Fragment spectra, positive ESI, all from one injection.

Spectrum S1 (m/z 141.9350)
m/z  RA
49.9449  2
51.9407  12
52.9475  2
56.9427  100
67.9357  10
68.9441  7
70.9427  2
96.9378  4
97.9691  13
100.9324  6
Likely inorganic or metal-containing ion. Estimated probability 0.80.

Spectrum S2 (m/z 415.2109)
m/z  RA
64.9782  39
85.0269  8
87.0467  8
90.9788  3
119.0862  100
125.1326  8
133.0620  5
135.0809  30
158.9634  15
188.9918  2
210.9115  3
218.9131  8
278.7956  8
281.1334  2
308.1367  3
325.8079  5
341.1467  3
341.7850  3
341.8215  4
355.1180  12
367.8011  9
Best ion formula, uncertain: C24H31O6+. Estimated probability 0.55.
Peak formulas, by exact mass: 119.0862 C9H11+; 125.1326 C9H17+; 135.0809 C9H11O+
Chance of each structure: Dimethyldibenzylidene sorbitol, Cc1ccc(C2OC3COC(c4ccc(C)c(C)c4)OC3C(C(O)CO)O2)cc1C as [M+H]+ 0.07; CCc1ccc(C2OC3COC(c4ccc(CC)cc4)OC3C(C(O)CO)O2)cc1 as [M+H]+ 0.06; Schizandrin, COc1cc2c(c(OC)c1OC)-c1c(cc(OC)c(OC)c1OC)CC(C)(O)C(C)C2 as [M+H-H2O]+ 0.03; something else 0.84

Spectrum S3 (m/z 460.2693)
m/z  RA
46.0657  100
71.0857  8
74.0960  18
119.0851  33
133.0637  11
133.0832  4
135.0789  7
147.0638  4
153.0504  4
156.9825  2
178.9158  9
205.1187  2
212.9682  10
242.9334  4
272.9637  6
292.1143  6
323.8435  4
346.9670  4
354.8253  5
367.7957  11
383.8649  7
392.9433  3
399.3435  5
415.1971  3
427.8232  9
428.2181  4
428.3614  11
Small ions: 119.0851 C9H11+, 74.0960 C4H12N+, 71.0857 C5H11+.

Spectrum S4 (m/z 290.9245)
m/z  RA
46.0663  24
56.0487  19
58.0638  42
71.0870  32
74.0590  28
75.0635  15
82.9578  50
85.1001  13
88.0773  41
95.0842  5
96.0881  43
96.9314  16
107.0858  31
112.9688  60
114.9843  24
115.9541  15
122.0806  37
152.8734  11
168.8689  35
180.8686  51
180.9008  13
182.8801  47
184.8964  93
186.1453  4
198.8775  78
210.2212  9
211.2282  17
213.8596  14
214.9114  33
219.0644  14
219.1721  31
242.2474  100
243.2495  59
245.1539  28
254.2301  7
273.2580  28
Not annotated.

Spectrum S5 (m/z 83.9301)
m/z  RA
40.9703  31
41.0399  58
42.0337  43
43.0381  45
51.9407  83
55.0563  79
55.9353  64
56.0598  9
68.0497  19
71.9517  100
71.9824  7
Neutral losses: CO to 55.9353.

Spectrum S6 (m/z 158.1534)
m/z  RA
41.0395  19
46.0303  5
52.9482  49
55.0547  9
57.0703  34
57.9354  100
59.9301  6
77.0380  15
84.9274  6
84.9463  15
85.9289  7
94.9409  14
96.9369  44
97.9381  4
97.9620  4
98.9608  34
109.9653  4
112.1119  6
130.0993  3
Small ions: 112.1119 C7H14N+.

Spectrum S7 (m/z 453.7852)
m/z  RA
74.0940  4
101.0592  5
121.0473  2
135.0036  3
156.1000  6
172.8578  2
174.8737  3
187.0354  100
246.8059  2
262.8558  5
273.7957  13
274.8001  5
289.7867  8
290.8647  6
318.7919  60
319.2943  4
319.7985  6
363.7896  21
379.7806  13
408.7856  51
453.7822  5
Likely inorganic or metal-containing ion. Estimated probability 0.80.

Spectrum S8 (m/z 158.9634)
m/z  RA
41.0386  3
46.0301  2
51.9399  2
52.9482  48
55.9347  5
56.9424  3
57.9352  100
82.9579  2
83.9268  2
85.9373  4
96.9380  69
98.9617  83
Likely inorganic or metal-containing ion. Estimated probability 0.80.

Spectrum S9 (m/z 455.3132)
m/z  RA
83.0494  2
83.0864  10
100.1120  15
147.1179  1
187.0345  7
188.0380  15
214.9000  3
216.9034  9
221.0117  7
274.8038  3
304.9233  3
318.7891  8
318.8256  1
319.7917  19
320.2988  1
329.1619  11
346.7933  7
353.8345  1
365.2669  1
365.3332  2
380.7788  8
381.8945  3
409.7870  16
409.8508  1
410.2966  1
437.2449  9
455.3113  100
Small ions: 100.1120 C6H14N+, 83.0494 C5H7O+.

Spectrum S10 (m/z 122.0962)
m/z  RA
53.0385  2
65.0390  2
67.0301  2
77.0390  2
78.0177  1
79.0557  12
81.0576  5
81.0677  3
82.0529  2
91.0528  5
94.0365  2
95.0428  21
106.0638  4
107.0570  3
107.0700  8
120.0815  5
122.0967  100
Best ion formula, uncertain: C8H12N+. This spectrum alone may not be enough to confirm it.

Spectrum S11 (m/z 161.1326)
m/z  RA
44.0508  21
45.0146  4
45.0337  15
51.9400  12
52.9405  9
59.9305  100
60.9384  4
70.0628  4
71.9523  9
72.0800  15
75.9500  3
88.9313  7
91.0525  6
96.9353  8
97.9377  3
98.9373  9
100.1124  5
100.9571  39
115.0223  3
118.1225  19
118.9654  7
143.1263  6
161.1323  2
Unassigned.

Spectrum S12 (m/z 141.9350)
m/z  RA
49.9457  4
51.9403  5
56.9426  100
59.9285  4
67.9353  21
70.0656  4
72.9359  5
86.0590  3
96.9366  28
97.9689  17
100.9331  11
Likely inorganic or metal-containing ion. Estimated probability 0.80.

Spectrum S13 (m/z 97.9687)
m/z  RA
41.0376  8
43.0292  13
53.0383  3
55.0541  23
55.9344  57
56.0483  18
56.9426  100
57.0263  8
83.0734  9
Likely inorganic or metal-containing ion. Estimated probability 0.80.

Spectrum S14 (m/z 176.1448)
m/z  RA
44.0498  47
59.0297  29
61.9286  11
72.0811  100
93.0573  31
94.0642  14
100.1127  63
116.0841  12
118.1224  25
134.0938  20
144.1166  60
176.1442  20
Small ions: 72.0811 C4H10N+, 44.0498 C2H6N+.

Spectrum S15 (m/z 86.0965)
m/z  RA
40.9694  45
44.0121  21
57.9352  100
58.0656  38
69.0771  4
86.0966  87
The ion is C5H12N+. A better scan would help confirm this. Some main peaks are unassigned, so the spectrum may be mixed.

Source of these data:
Organism or sample type: Homo sapiens
Instrument: 6545 Q-TOF LC/MS
Study: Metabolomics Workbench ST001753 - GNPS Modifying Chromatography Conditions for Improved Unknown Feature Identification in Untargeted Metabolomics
Tags: GNPS
